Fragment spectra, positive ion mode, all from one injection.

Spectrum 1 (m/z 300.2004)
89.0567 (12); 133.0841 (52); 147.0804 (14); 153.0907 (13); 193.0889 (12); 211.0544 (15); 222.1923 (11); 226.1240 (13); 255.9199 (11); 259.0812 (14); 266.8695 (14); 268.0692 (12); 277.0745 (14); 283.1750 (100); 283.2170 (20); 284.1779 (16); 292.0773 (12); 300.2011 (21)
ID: The ion is C12H30NO7+. This scan alone may not settle the call. Much of the strong signal is not assigned to this ion. Eluted at 2.2 min.

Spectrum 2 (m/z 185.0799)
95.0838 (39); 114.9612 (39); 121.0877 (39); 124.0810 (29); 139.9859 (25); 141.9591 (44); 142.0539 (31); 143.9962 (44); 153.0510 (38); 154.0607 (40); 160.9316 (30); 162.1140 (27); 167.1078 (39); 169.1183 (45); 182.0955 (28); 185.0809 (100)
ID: The ion is C9H13O4+. This scan alone may not settle the call. Much of the strong signal is not assigned to this ion. Eluted at 2.2 min.

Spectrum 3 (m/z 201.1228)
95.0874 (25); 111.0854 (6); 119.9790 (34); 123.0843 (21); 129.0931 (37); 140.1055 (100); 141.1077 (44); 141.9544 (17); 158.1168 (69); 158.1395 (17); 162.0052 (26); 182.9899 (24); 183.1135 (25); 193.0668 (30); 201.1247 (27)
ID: The ion is C9H17N2O3+. This scan alone may not settle the call. Much of the strong signal is not assigned to this ion. Eluted at 2.2 min.

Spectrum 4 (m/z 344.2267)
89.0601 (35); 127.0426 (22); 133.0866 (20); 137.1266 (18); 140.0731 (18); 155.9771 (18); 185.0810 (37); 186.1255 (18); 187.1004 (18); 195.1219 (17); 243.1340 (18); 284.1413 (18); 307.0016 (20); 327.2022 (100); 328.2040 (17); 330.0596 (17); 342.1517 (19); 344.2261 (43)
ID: The ion is C14H34NO8+. This scan alone may not settle the call. Eluted at 2.4 min.

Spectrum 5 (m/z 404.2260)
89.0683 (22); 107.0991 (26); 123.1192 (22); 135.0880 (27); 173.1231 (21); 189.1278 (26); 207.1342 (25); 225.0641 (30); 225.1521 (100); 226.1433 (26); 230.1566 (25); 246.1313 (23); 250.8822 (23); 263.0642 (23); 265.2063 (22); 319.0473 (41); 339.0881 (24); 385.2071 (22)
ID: Best ion formula, uncertain: C19H34NO8+. This scan alone may not settle the call. Eluted at 2.4 min.

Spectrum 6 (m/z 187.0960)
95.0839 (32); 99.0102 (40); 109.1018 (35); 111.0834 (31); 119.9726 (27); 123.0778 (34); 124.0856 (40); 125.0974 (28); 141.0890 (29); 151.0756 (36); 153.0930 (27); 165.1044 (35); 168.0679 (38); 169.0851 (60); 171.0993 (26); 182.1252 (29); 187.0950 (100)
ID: Best ion formula, uncertain: C9H15O4+. Much of the strong signal is not assigned to this ion. Eluted at 2.5 min.

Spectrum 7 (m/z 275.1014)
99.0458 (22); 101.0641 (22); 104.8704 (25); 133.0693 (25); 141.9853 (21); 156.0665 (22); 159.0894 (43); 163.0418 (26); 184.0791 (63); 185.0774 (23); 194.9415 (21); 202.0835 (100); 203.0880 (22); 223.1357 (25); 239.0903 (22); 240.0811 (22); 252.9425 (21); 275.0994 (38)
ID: Best ion formula, uncertain: C14H15N2O4+. This scan alone may not settle the call. Much of the strong signal is not assigned to this ion. Eluted at 2.5 min.

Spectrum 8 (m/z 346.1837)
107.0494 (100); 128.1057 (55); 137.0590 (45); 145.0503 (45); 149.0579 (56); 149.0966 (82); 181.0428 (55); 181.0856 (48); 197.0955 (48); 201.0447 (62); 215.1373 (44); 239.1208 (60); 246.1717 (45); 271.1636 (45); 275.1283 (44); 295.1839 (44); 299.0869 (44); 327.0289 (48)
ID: Best ion formula, uncertain: C16H28NO7+. This scan alone may not settle the call. Eluted at 2.6 min.

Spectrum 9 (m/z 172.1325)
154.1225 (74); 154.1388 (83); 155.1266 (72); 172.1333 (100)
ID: Best ion formula, uncertain: C9H18NO2+. Eluted at 2.7 min.

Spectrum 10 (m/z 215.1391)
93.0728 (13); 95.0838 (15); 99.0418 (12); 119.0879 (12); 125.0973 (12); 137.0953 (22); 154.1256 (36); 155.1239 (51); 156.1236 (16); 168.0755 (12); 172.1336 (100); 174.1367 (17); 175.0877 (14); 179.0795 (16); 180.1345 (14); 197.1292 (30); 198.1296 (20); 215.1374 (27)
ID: Likely formula C10H18N2O3 ([M+H]+, ion C10H19N2O3+). Much of the strong signal is not assigned to this ion. Eluted at 2.7 min.

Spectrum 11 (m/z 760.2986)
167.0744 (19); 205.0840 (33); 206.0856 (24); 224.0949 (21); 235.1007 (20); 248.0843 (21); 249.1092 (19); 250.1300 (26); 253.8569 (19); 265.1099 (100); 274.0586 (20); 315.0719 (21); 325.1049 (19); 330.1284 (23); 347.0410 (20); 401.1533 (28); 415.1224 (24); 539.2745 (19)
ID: Best ion formula, uncertain: C34H50NO18+. Likely class: Lignan glycosides. Eluted at 2.7 min.
Peak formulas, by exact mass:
m/z 205.0840 C12H13O3+
m/z 250.1300 C10H20NO6+
m/z 315.0719 C13H15O9+
m/z 325.1049 C19H17O5+
m/z 330.1284 C25H16N+
m/z 347.0410 C16H11O9+
m/z 401.1533 C29H21O2+
m/z 415.1224 C18H23O11+

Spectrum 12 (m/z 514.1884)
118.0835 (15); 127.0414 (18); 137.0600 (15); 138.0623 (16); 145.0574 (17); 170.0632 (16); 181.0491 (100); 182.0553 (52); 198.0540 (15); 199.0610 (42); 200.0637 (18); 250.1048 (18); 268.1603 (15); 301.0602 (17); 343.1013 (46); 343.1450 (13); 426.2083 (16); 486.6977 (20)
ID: Likely formula C23H28O12 ([M+NH4]+, ion C23H32NO12+). This scan alone may not settle the call. Eluted at 2.9 min.
Candidates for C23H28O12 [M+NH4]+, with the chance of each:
COc1cc(C(=O)OCC2OC(OCCc3ccc(O)c(O)c3)C(O)C(O)C2O)cc(OC)c1O 0.09
COc1cc(C(=O)OCC2OC(Oc3cc(CCO)ccc3O)C(O)C(O)C2O)cc(OC)c1O 0.07
COc1cc(C(=O)OCC2OC(Oc3ccc(CCO)cc3O)C(O)C(O)C2O)cc(OC)c1O 0.05
COc1cc(CO)ccc1OC1OC(COC(=O)c2cc(OC)c(O)c(OC)c2)C(O)C(O)C1O 0.04
none of these 0.75
Peak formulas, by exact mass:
m/z 137.0600 C8H9O2+
m/z 181.0491 C9H9O4+
m/z 198.0540 C12H8NO2+
m/z 199.0610 C9H11O5+
m/z 343.1013 C15H19O9+
m/z 426.2083 C21H32NO8+

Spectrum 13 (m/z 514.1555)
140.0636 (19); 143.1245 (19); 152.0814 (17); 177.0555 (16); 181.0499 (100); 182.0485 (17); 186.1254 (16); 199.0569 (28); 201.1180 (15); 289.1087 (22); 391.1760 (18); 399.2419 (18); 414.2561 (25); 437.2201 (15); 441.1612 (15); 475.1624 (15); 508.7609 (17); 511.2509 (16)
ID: Best ion formula, uncertain: C22H28NO13+. Much of the strong signal is not assigned to this ion. Eluted at 3.0 min.

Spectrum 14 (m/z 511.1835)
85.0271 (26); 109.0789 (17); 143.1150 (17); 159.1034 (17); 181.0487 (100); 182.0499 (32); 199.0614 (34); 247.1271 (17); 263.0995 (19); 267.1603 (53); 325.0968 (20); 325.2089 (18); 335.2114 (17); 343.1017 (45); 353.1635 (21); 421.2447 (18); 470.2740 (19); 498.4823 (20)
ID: Best ion formula, uncertain: C24H31O12+. Another ion of the same compound would help confirm this. Much of the strong signal is not assigned to this ion. Eluted at 3.0 min.

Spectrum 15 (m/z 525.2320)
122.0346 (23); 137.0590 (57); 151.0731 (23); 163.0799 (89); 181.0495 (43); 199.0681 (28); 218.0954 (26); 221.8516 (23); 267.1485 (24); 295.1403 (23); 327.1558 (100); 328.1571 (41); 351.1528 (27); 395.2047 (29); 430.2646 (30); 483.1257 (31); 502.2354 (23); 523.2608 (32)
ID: Best ion formula, uncertain: C26H37O11+. This scan alone may not settle the call. Eluted at 3.1 min.

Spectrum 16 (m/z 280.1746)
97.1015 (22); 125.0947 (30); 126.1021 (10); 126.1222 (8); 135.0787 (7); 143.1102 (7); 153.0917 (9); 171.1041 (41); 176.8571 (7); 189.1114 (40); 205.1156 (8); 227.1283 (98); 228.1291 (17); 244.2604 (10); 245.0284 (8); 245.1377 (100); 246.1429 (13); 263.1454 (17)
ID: Tentatively the lipid MG 9:1;O2 (C12H22O6, [M+NH4]+). This scan alone may not settle the call. Eluted at 3.1 min.
Peak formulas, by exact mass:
m/z 97.1015 C7H13+
m/z 125.0947 C8H13O+
m/z 153.0917 C9H13O2+
m/z 189.1114 C9H17O4+
m/z 227.1283 C12H19O4+
m/z 245.1377 C12H21O5+

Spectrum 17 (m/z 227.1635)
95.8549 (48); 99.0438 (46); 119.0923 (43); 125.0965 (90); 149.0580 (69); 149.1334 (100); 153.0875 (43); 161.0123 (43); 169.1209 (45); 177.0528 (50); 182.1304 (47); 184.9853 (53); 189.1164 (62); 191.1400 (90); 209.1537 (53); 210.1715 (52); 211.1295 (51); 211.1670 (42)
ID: Best ion formula, uncertain: C13H23O3+. Much of the strong signal is not assigned to this ion. Eluted at 3.1 min.

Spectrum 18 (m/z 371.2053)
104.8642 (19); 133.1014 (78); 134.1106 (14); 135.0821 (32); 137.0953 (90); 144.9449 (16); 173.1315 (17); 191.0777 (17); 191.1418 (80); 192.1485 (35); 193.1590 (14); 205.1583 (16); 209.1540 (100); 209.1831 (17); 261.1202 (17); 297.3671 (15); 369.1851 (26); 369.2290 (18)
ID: Best ion formula, uncertain: C19H31O7+. Eluted at 3.1 min.
Peak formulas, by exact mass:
m/z 133.1014 C10H13+
m/z 137.0953 C9H13O+
m/z 173.1315 C13H17+
m/z 191.1418 C13H19O+
m/z 193.1590 C13H21O+
m/z 205.1583 C14H21O+
m/z 209.1540 C13H21O2+

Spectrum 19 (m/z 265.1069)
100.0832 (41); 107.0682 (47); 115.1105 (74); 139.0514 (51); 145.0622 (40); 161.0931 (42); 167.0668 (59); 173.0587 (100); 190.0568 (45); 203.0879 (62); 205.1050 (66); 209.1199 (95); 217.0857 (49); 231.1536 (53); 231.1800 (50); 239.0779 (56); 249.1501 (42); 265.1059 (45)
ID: Best ion formula, uncertain: C14H17O5+. This scan alone may not settle the call. Much of the strong signal is not assigned to this ion. Eluted at 3.1 min.

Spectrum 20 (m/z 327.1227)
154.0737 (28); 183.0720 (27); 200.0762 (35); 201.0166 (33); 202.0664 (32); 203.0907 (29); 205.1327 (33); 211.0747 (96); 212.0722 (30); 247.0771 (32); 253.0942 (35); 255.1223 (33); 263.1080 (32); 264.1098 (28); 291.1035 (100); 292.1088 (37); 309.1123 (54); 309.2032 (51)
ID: Best ion formula, uncertain: C19H19O5+. Eluted at 3.2 min.

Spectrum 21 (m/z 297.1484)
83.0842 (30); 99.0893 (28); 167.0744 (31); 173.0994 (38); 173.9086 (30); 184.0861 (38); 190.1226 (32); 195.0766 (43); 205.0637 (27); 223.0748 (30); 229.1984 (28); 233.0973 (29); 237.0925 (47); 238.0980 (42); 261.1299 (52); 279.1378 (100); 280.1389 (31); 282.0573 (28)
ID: Losses from the precursor: H2O to 279.1378. Fragments with one fitting formula: 83.0842 C6H11+. No formula scored well. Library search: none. Eluted at 3.3 min.

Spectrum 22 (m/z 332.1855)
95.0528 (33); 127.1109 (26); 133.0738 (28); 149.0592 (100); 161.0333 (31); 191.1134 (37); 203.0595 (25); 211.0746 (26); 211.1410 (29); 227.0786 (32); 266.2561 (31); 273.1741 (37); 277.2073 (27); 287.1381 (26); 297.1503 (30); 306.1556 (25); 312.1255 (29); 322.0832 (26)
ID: Best ion formula, uncertain: C19H26NO4+. Much of the strong signal is not assigned to this ion. Eluted at 3.3 min.

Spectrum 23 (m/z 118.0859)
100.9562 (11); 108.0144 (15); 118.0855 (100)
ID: The ion is C5H12NO2+. This scan alone may not settle the call. Eluted at 3.3 min.

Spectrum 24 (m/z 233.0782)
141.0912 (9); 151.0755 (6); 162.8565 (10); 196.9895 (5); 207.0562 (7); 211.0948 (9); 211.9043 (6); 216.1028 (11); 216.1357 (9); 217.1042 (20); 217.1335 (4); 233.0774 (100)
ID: Best ion formula, uncertain: C11H14NaO4+. Another ion of the same compound would help confirm this. Eluted at 3.4 min.

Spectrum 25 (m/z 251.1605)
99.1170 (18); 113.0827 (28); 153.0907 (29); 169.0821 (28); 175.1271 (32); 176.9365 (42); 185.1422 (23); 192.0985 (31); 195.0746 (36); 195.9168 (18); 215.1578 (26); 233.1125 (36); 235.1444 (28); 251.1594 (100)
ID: Best ion formula, uncertain: C10H23N2O5+. Another ion of the same compound would help confirm this. Eluted at 3.4 min.

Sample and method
Species: Homo sapiens
MS platform: maXis
Method: C18 positive ESI, maXis Q-TOF
Time: week 6.5
Treatment: common beauty products applied
Material: skin swab, Arm
Clinical group: healthy
Project: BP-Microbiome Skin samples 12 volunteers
